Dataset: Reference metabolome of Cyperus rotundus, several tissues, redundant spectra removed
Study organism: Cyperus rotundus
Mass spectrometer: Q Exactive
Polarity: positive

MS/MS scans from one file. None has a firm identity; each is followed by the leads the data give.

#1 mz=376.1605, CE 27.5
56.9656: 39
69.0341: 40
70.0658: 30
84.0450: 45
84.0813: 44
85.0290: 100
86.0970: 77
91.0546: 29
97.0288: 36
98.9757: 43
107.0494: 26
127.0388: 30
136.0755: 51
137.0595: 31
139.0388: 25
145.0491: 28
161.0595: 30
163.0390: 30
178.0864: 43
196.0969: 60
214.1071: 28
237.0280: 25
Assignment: Neutral losses: C6H10O5 to 214.1071, C6H12O6 to 196.0969. By mass alone: 139.0388 C7H7O3+, 136.0755 C8H10NO+, 127.0388 C6H7O3+, 107.0494 C7H7O+, 97.0288 C5H5O2+, 91.0546 C7H7+, 84.0813 C5H10N+.

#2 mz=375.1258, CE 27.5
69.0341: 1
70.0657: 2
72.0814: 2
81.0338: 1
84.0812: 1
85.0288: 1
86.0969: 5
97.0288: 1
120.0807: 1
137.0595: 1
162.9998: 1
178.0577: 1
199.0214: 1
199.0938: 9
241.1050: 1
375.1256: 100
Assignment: Neutral losses: C6H8O6 to 199.0938. By mass alone: 120.0807 C8H10N+, 97.0288 C5H5O2+, 86.0969 C5H12N+, 85.0288 C4H5O2+, 84.0812 C5H10N+, 81.0338 C5H5O+, 70.0657 C4H8N+.

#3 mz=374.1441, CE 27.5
69.0343: 5 C4H5O+
85.0289: 16 C4H5O2+
89.0390: 5 C7H5+
117.0336: 17 C8H5O+
145.0283: 46 C9H5O2+
149.0595: 9 C9H9O2+
163.0383: 5 C9H7O3+
177.0545: 100 C10H9O3+
195.0651: 44 C10H11O4+
Assignment: Tentatively COc1cc(C=CC(=O)O)ccc1OC1OC(CO)C(O)C(O)C1O or a related isomer (C16H20O9, [M+NH4]+). Likely class: Organooxygen compounds. Confidence 0.61.
Structure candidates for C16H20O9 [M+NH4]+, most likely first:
  COc1cc(C=CC(=O)O)ccc1OC1OC(CO)C(O)C(O)C1O: 61%
  Feruloyl Hexoside, COc1cc(C=CC(=O)OC2OC(CO)C(O)C(O)C2O)ccc1O: 12%
  not listed: 27%

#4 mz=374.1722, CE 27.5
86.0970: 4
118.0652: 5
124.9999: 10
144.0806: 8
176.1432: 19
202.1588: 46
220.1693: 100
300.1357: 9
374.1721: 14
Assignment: By mass alone: 144.0806 C10H10N+, 118.0652 C8H8N+.

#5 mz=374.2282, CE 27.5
86.0970: 100 C5H12N+
148.0601: 7 C5H10NO4+
177.0546: 7 C10H9O3+
181.0491: 4 C9H9O4+
182.0529: 6
199.1804: 31 C11H23N2O+
227.1752: 14 C12H23N2O2+
261.1441: 8 C11H21N2O5+
Assignment: Tentatively Ile-Ile-Glu, CCC(C)C(N)C(=O)NC(C(=O)NC(CCC(=O)O)C(=O)O)C(C)CC or a related isomer (C17H31N3O6, [M+H]+). Confidence 0.51.
Structure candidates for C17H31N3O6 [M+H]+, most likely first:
  Ile-Ile-Glu, CCC(C)C(N)C(=O)NC(C(=O)NC(CCC(=O)O)C(=O)O)C(C)CC: 16%
  Leu-Leu-Glu, CC(C)CC(N)C(=O)NC(CC(C)C)C(=O)NC(CCC(=O)O)C(=O)O: 10%
  Ile-Leu-Glu, CCC(C)C(N)C(=O)NC(CC(C)C)C(=O)NC(CCC(=O)O)C(=O)O: 7%
  Leu-Ile-Glu, CCC(C)C(NC(=O)C(N)CC(C)C)C(=O)NC(CCC(=O)O)C(=O)O: 5%
  not listed: 62%

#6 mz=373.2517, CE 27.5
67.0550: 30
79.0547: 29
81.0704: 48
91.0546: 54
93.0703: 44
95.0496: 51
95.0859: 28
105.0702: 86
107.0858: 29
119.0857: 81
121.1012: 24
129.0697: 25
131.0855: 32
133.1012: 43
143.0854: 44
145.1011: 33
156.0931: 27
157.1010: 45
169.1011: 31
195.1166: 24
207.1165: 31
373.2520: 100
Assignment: Ranked ion formulas (unconfirmed): C27H33O+ 0.81. If C27H33O+: fragments: 207.1165 C16H15+, 195.1166 C15H15+, 169.1011 C13H13+, 157.1010 C12H13+, 145.1011 C11H13+, 143.0854 C11H11+, 133.1012 C10H13+, 131.0855 C10H11+, 129.0697 C10H9+, 121.1012 C9H13+, 119.0857 C9H11+, 107.0858 C8H11+, 105.0702 C8H9+, 95.0859 C7H11+, 95.0496 C6H7O+, 93.0703 C7H9+, 91.0546 C7H7+, 81.0704 C6H9+, 79.0547 C6H7+, 67.0550 C5H7+.

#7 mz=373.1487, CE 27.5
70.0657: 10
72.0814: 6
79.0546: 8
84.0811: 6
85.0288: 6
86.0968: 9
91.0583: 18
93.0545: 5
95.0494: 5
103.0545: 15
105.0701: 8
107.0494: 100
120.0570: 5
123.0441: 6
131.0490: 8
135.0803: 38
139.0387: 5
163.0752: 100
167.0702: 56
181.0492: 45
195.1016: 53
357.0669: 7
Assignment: By mass alone: 139.0387 C7H7O3+, 135.0803 C9H11O+, 123.0441 C7H7O2+, 107.0494 C7H7O+, 105.0701 C8H9+, 103.0545 C8H7+, 95.0494 C6H7O+, 93.0545 C3H9O3+, 86.0968 C5H12N+, 85.0288 C4H5O2+, 84.0811 C5H10N+, 79.0546 C6H7+, 70.0657 C4H8N+.

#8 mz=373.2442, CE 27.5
70.0659: 16 C4H8N+
72.0816: 4 C4H10N+
83.0609: 21 C4H7N2+
84.0450: 26 C4H6NO+
86.0970: 100 C5H12N+
101.0715: 5 C4H9N2O+
120.0809: 5 C8H10N+
129.0659: 7 C5H9N2O2+
132.1019: 25 C6H14NO2+
157.0763: 4 C10H9N2+
157.1336: 4 C8H17N2O+
196.1444: 16 C10H18N3O+
197.1283: 15 C10H17N2O2+
214.1550: 8 C10H20N3O2+
224.1387: 6 C11H18N3O2+
225.1225: 4 C11H17N2O3+
242.1498: 14 C11H20N3O3+
355.2334: 11 C17H31N4O4+ loss of H2O
Assignment: Tentatively Gln-Leu-Ile, CCC(C)C(NC(=O)C(CC(C)C)NC(=O)C(N)CCC(N)=O)C(=O)O or a related isomer (C17H32N4O5, [M+H]+). Likely class: Carboxylic acids and derivatives. Confidence 0.51.

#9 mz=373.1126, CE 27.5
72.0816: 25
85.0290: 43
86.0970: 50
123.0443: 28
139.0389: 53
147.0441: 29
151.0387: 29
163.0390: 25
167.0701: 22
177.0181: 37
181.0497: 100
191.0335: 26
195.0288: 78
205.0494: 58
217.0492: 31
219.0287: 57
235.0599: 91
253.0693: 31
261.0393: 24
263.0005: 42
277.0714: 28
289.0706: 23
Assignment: By mass alone: 139.0389 C7H7O3+, 123.0443 C7H7O2+, 86.0970 C5H12N+, 85.0290 C4H5O2+.

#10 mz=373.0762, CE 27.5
65.0394: 7 C5H5+
85.0290: 5 C4H5O2+
171.0650: 4 C8H11O4+
181.0493: 100 C9H9O4+
Assignment: Ion formula probably C15H17O11+. Confidence 0.51.

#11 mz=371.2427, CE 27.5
67.0550: 45 C5H7+
69.0342: 25 C4H5O+
69.0707: 33 C5H9+
79.0549: 24 C6H7+
81.0705: 84 C6H9+
93.0703: 25 C7H9+
95.0860: 23 C7H11+
97.0652: 20 C6H9O+
99.0808: 41 C6H11O+
105.0702: 21 C8H9+
107.0496: 17 C7H7O+
107.0859: 34 C8H11+
109.1014: 93 C8H13+
121.1014: 25 C9H13+
123.0442: 51 C7H7O2+
135.0806: 18 C9H11O+
139.1116: 100 C9H15O+
147.0441: 15 C9H7O2+
151.0391: 19 C8H7O3+
315.0493: 22
335.2214: 17 C20H31O4+ loss of 2 H2O
353.2318: 31 C20H33O5+ loss of H2O
Assignment: C20H35O6+; most likely C20H34O6 as [M+H]+. No structure assigned. Confidence 0.81.

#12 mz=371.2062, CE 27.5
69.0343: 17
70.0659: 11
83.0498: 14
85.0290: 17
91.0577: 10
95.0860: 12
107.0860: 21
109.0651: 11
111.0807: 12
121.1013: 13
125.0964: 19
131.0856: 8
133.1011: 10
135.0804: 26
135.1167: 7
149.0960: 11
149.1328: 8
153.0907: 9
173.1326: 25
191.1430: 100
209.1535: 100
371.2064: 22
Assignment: Neutral losses: C6H10O5 to 209.1535, C6H12O6 to 191.1430. By mass alone: 173.1326 C13H17+, 149.1328 C11H17+, 149.0960 C10H13O+, 135.1167 C10H15+, 135.0804 C9H11O+, 133.1011 C10H13+, 131.0856 C10H11+, 125.0964 C8H13O+, 121.1013 C9H13+, 111.0807 C7H11O+, 109.0651 C7H9O+, 107.0860 C8H11+, 95.0860 C7H11+, 85.0290 C4H5O2+.

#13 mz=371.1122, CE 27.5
59.0499: 10 C3H7O+
177.0181: 6 C9H5O4+
295.0597: 100 C17H11O5+ loss of C3H8O2
Assignment: Tentatively 1''-Hydroxyerythrinin C, CC(C)(O)C1Oc2cc3occ(-c4ccc(O)cc4)c(=O)c3c(O)c2C1O (C20H18O7, [M+H]+). Confidence 0.63.
Structure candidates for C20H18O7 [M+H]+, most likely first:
  1''-Hydroxyerythrinin C, CC(C)(O)C1Oc2cc3occ(-c4ccc(O)cc4)c(=O)c3c(O)c2C1O: 63%
  not listed: 37%

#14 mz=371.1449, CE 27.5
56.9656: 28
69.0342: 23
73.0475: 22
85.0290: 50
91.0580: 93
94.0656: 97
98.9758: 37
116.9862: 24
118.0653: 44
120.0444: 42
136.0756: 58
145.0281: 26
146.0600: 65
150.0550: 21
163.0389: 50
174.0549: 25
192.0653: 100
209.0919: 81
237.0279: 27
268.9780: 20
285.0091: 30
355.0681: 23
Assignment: Neutral losses: C6H10O5 to 209.0919. By mass alone: 136.0756 C8H10NO+, 118.0653 C8H8N+, 94.0656 C6H8N+, 85.0290 C4H5O2+.

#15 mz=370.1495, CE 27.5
119.0494: 12 C8H7O+
147.0440: 100 C9H7O2+
208.0967: 31 C11H14NO3+
Assignment: C17H24NO8+; most likely C17H23NO8 as [M+H]+. No structure assigned. Confidence 0.89.
Structure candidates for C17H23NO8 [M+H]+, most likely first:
  O=C(C=Cc1ccc(O)cc1)NCCOC1OC(CO)C(O)C(O)C1O (in silico): 11%
  O=C(C=Cc1ccc(OC2OC(CO)C(O)C(O)C2O)cc1)NCCO (in silico): 8%
  not listed: 81%

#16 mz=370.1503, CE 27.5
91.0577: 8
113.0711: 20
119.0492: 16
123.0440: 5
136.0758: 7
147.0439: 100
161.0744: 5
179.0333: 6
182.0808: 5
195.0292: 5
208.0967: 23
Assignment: Neutral losses: C6H10O5 to 208.0967. By mass alone: 136.0758 C8H10NO+, 113.0711 C5H9N2O+.

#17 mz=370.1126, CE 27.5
53.0395: 10 C4H5+
67.0548: 12 C5H7+
69.0342: 28 C4H5O+
70.0659: 11 C4H8N+
81.0341: 31 C5H5O+
85.0290: 30 C4H5O2+
86.0968: 6 C5H12N+
87.0082: 9 C3H3O3+
95.0494: 10 C6H7O+
97.0288: 7 C5H5O2+
109.0286: 14 C6H5O2+
120.0804: 9 C8H10N+
127.0389: 13 C6H7O3+
140.0700: 13 C7H10NO2+
152.0704: 100 C8H10NO2+
178.0861: 6 C10H12NO2+
189.0390: 8 C7H9O6+
192.1018: 10 C11H14NO2+
206.0808: 6 C11H12NO3+
220.0971: 17 C12H14NO3+
248.0917: 71 C13H14NO4+
299.0546: 8 C16H11O6+ loss of H9NO3
Assignment: Ion formula probably C16H20NO9+. Confidence 0.63.

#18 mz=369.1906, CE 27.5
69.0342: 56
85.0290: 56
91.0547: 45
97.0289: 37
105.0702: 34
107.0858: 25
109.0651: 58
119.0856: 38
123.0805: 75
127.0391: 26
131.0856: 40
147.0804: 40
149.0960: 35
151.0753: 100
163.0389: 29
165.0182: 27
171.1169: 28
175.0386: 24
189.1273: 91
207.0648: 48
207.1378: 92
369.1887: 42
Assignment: Neutral losses: C6H10O5 to 207.1378, C6H12O6 to 189.1273. By mass alone: 171.1169 C13H15+, 149.0960 C10H13O+, 131.0856 C10H11+, 127.0391 C6H7O3+, 123.0805 C8H11O+, 119.0856 C9H11+, 109.0651 C7H9O+, 107.0858 C8H11+, 105.0702 C8H9+, 97.0289 C5H5O2+, 91.0547 C7H7+, 85.0290 C4H5O2+.

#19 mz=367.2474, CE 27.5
55.0550: 70 C4H7+
67.0550: 60 C5H7+
69.9080: 29
79.0548: 100 C6H7+
81.0704: 62 C6H9+
83.0495: 30 C5H7O+
83.0859: 28 C6H11+
91.0547: 40 C7H7+
93.0704: 65 C7H9+
95.0860: 38 C7H11+
105.0702: 68 C8H9+
107.0495: 29 C7H7O+
107.0859: 65 C8H11+
109.1015: 40 C8H13+
119.0857: 40 C9H11+
121.1012: 40 C9H13+
125.0962: 33 C8H13O+
133.1010: 34 C10H13+
149.0959: 72 C10H13O+
189.1115: 31 C9H17O4+
275.2004: 92 C18H27O2+ loss of C3H8O3
349.2378: 33 C21H33O4+ loss of H2O
Assignment: Tentatively the lipid MG 18:4;O (C21H34O5, [M+H]+). Confidence 0.69.

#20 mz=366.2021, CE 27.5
60.0452: 20 C2H6NO+
86.0970: 71 C5H12N+
87.0558: 17 C3H7N2O+
120.0810: 37 C8H10N+
128.1071: 9 C7H14NO+
166.0863: 13 C9H12NO2+
173.1285: 100 C8H17N2O2+
190.0973: 9 C10H12N3O+
191.0816: 17 C10H11N2O2+
201.1232: 26 C9H17N2O3+
207.1127: 7 C11H15N2O2+
306.1443: 7 C15H20N3O4+ loss of C3H8O
Assignment: Tentatively Ser-Leu-Phe, CC(C)CC(NC(=O)C(N)CO)C(=O)NC(Cc1ccccc1)C(=O)O or a related isomer (C18H27N3O5, [M+H]+). Likely class: Polypeptides. Confidence 0.53.
Structure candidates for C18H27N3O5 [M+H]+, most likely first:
  Ser-Leu-Phe, CC(C)CC(NC(=O)C(N)CO)C(=O)NC(Cc1ccccc1)C(=O)O: 26%
  Ser-Ile-Phe, CCC(C)C(NC(=O)C(N)CO)C(=O)NC(Cc1ccccc1)C(=O)O: 7%
  not listed: 67%

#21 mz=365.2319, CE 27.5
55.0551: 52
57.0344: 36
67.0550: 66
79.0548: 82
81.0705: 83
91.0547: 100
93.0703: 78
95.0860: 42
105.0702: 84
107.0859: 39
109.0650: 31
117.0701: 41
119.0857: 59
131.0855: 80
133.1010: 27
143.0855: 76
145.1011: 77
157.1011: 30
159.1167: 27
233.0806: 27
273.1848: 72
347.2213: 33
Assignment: Neutral losses: H2O to 347.2213. By mass alone: 159.1167 C12H15+, 157.1011 C12H13+, 145.1011 C11H13+, 143.0855 C11H11+, 133.1010 C10H13+, 131.0855 C10H11+, 119.0857 C9H11+, 117.0701 C9H9+, 109.0650 C7H9O+, 107.0859 C8H11+, 105.0702 C8H9+, 95.0860 C7H11+, 93.0703 C7H9+, 91.0547 C7H7+.

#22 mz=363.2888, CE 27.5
55.0550: 7 C4H7+
57.0707: 6 C4H9+
67.0548: 12 C5H7+
69.0704: 8 C5H9+
79.0547: 9 C6H7+
81.0706: 18 C6H9+
85.0654: 5 C5H9O+
91.0547: 6 C7H7+
93.0701: 8 C7H9+
95.0859: 12 C7H11+
97.1014: 5 C7H13+
105.0701: 7 C8H9+
107.0855: 6 C8H11+
109.0649: 20 C7H9O+
109.1014: 7 C8H13+
119.0855: 10 C9H11+
123.0806: 48 C8H11O+
133.1009: 5 C10H13+
135.0805: 6 C9H11O+
179.1429: 79 C12H19O+
261.1853: 6 C17H25O2+
363.2889: 100 C23H39O3+ (precursor)
Assignment: Tentatively methyl 11-(3,4-dimethyl-5-pentylfuran-2-yl)undec-10-enoate, CCCCCc1oc(C=CCCCCCCCCC(=O)OC)c(C)c1C or a related isomer (C23H38O3, [M+H]+). Confidence 0.56.
Structure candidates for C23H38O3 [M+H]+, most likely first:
  methyl 11-(3,4-dimethyl-5-pentylfuran-2-yl)undec-10-enoate, CCCCCc1oc(C=CCCCCCCCCC(=O)OC)c(C)c1C: 56%
  not listed: 44%
